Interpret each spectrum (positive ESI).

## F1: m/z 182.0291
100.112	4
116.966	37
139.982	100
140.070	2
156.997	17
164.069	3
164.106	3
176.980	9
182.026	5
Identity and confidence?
Reads as inorganic or metal-containing ion. Eluted at 74 s.

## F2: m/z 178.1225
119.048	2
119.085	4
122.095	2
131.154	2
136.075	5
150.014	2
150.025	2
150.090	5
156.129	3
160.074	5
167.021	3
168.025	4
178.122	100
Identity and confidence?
Peaks explained: 150.090 C9H12NO+, 136.075 C8H10NO+. C11H16NO+; most likely C11H15NO as [M+H]+. No structure assigned. Eluted at 39 s.

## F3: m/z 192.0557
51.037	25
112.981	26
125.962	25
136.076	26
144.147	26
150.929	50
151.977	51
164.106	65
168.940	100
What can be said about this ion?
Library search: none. Formula: undetermined. Losses from the precursor: C2H8NO4P to 51.037. Eluted at 35 s.

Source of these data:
Instrument: LTQ Orbitrap Elite
Study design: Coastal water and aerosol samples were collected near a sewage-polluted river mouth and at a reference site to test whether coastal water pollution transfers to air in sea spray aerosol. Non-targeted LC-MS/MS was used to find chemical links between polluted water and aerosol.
Sample metadata: run type: blank
Project: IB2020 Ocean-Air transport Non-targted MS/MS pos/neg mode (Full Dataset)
